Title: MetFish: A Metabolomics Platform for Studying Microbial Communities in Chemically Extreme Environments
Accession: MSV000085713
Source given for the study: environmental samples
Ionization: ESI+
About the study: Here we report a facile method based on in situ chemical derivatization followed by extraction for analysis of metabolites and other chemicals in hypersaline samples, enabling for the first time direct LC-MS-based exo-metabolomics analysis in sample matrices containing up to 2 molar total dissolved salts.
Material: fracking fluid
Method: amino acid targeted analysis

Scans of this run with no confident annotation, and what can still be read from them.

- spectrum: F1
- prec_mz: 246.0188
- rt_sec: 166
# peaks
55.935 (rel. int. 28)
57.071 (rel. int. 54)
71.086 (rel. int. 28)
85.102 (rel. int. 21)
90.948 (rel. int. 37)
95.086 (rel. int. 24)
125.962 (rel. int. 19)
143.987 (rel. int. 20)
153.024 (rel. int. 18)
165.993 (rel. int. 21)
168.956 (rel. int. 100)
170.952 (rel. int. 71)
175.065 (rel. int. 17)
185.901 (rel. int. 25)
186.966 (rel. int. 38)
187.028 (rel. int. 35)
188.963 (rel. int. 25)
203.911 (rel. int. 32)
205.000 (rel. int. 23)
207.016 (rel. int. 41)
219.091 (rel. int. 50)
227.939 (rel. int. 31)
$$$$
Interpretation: Unknown.

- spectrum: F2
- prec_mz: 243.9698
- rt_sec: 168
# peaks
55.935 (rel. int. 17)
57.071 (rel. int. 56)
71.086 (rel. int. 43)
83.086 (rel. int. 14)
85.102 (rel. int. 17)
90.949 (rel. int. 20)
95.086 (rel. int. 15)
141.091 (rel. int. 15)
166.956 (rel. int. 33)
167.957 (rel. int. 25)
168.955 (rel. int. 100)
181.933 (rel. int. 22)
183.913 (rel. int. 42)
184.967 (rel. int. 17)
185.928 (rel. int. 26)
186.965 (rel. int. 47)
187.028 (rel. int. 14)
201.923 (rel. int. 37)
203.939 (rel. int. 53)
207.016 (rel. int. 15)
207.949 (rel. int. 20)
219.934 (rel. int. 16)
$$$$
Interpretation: Mass differences fit 2 H2O to 207.949, C3H6 to 201.923.

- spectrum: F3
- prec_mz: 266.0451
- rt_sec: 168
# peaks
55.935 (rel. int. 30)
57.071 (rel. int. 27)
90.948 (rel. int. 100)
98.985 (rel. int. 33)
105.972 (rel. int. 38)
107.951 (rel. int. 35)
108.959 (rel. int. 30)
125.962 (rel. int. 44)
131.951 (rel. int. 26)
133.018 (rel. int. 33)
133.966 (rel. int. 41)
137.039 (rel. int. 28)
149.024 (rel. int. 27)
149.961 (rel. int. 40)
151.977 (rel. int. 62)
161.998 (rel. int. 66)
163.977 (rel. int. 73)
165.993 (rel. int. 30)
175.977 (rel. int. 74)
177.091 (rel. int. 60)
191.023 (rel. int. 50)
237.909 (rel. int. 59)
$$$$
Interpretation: Likely inorganic or metal-containing ion.
